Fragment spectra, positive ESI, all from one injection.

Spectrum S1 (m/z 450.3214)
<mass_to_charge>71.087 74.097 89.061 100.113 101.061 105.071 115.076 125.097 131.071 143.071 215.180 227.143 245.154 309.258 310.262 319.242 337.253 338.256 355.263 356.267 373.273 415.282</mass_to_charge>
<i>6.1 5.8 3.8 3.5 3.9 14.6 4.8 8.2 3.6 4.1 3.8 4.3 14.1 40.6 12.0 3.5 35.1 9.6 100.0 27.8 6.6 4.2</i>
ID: [M+NH4]+ of C26H40O5; best candidate, uncertain: CC(=O)OC1CCC2(C)C(CCC3C2CC(=O)C2(C)C(C(C)CCC(=O)O)CCC32)C1. Likely class: Steroids and steroid derivatives. (p = 0.54). RT = 13.6 min.
Peak formulas, by exact mass: 373.273: C24H37O3+ (C2H7NO2 lost) | 355.263: C24H35O2+ (C2H9NO3 lost) | 337.253: C24H33O+ | 309.258: C23H33+ | 245.154: C16H21O2+ | 227.143: C16H19O+ | 125.097: C8H13O+ | 115.076: C6H11O2+ | 105.071: C8H9+ | 71.087: C5H11+
Structure candidates for C26H40O5 [M+NH4]+, most likely first: CC(=O)OC1CCC2(C)C(CCC3C2CC(=O)C2(C)C(C(C)CCC(=O)O)CCC32)C1, p=54% | CC(=O)OC1CCC2(C)C(CC(=O)C3C2CCC2(C)C(C(C)CCC(=O)O)CCC32)C1, p=3% | not listed, p=43%

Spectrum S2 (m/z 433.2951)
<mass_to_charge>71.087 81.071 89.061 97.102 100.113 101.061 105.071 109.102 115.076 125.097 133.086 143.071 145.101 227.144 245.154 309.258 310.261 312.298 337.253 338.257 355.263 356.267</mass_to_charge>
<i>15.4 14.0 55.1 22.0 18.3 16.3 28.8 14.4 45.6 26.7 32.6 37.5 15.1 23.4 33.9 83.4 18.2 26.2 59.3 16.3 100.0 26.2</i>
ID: Tentative composition C26H41O5+. This ion alone may not settle the call. (p = 0.88). RT = 13.6 min.
Peak formulas, by exact mass: 355.263: C24H35O2+ (C2H6O3 lost) | 337.253: C24H33O+ (C2H8O4 lost) | 309.258: C23H33+ | 245.154: C16H21O2+ | 227.144: C16H19O+ | 145.101: C11H13+ | 125.097: C8H13O+ | 115.076: C6H11O2+ | 109.102: C8H13+ | 105.071: C8H9+ | 101.061: C5H9O2+ | 97.102: C7H13+ | 81.071: C6H9+ | 71.087: C5H11+

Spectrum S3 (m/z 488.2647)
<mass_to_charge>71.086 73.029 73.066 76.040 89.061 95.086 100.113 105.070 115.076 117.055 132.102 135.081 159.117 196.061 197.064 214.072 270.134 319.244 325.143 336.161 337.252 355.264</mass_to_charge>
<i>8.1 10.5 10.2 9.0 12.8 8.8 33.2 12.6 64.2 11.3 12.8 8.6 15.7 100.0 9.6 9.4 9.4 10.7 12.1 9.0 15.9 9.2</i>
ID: Tentative composition C27H38NO7+. This scan alone may not settle the call. (p = 0.66). RT = 13.7 min.
Peak formulas, by exact mass: 355.264: C24H35O2+ | 337.252: C24H33O+ | 325.143: C20H21O4+ | 319.244: C24H31+ | 270.134: C13H20NO5+ | 214.072: C9H12NO5+ | 196.061: C9H10NO4+ | 159.117: C12H15+ | 135.081: C9H11O+ | 132.102: C6H14NO2+ | 117.055: C5H9O3+ | 115.076: C6H11O2+ | 105.070: C8H9+ | 100.113: C6H14N+ | 95.086: C7H11+ | 76.040: C2H6NO2+ | 73.066: C4H9O+ | 73.029: C3H5O2+ | 71.086: C5H11+

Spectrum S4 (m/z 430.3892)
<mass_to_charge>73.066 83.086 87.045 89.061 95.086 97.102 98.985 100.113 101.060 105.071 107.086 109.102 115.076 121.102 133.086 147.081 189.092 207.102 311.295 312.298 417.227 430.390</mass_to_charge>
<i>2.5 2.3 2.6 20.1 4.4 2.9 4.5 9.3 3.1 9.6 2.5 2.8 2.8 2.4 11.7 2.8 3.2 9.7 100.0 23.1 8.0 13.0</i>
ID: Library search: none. No confident formula. Small ions: 133.086 C6H13O3+, 105.071 C8H9+, 100.113 C6H14N+, 89.061 C4H9O2+. Often a marker: 89.061 (polyethylene glycol unit); isomers are possible. RT = 13.7 min

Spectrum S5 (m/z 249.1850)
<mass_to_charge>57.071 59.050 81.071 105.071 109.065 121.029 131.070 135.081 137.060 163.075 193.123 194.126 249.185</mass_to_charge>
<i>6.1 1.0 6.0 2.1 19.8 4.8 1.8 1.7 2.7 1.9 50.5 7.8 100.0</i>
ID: [M+H]+ of C16H24O2, probably 3',5'-Bis(tert-butyl)-4'-hydroxyacetophenone, CC(=O)c1cc(C(C)(C)C)c(O)c(C(C)(C)C)c1. (p = 0.79). RT = 13.7 min.
Peak formulas, by exact mass: 249.185: C16H25O2+ precursor | 193.123: C12H17O2+ (C4H8 lost) | 137.060: C8H9O2+ | 121.029: C7H5O2+ | 109.065: C7H9O+ | 105.071: C8H9+ | 81.071: C6H9+
Structure candidates for C16H24O2 [M+H]+, most likely first: 3',5'-Bis(tert-butyl)-4'-hydroxyacetophenone, CC(=O)c1cc(C(C)(C)C)c(O)c(C(C)(C)C)c1, p=79% | 1-(3,5-dibutyl-4-hydroxyphenyl)ethanone, CCCCc1cc(C(C)=O)cc(CCCC)c1O, p=4% | not listed, p=17%

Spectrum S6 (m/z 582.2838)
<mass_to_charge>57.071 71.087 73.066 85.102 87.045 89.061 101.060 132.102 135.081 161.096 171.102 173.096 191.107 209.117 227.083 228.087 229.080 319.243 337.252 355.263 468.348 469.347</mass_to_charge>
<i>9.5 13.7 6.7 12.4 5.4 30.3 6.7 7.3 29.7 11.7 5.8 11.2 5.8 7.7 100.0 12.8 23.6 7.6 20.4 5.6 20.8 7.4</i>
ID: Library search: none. No confident formula. Small ions: 135.081 C9H11O+, 132.102 C6H14NO2+, 101.060 C5H9O2+, 89.061 C4H9O2+, 87.045 C4H7O2+, 85.102 C6H13+. Often a marker: 89.061 (polyethylene glycol unit); isomers are possible. RT = 13.7 min

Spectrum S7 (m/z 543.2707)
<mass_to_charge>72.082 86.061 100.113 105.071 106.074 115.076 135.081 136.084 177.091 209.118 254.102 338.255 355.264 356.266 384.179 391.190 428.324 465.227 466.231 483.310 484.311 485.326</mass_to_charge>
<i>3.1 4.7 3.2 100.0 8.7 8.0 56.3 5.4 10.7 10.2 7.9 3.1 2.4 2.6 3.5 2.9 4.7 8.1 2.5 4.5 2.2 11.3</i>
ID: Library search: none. No confident formula. Small ions: 135.081 C9H11O+, 115.076 C6H11O2+, 105.071 C8H9+. RT = 13.7 min

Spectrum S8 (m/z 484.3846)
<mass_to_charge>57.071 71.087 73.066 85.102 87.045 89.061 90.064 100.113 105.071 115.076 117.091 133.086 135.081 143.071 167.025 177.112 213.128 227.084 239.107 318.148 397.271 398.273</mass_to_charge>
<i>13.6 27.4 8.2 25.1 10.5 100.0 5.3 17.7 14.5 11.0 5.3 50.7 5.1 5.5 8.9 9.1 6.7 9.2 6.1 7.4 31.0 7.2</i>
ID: [M+NH4]+ of C24H50O8; a weak lead is CCCCCCCCCCOCCOCCOCCOCCOCCOCCOCCO or something close to it. Likely class: Organooxygen compounds. (p = 0.51). RT = 13.7 min.
Peak formulas, by exact mass: 213.128: C15H17O+ | 177.112: C8H17O4+ | 135.081: C9H11O+ | 133.086: C6H13O3+ | 117.091: C6H13O2+ | 115.076: C6H11O2+ | 105.071: C8H9+ | 89.061: C4H9O2+ | 87.045: C4H7O2+ | 85.102: C6H13+ | 73.066: C4H9O+ | 71.087: C5H11+ | 57.071: C4H9+
Structure candidates for C24H50O8 [M+NH4]+, most likely first: CCCCCCCCCCOCCOCCOCCOCCOCCOCCOCCO, p=41% | not listed, p=59%

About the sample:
Sample origin: Fusarium fujikuroi
Instrument: Q Exactive
Treatment: unconditioned medium control
Material: culture extract
Medium: high-nitrogen ICI medium (60 mM NH4NO3)
Project: Fusarium
Repository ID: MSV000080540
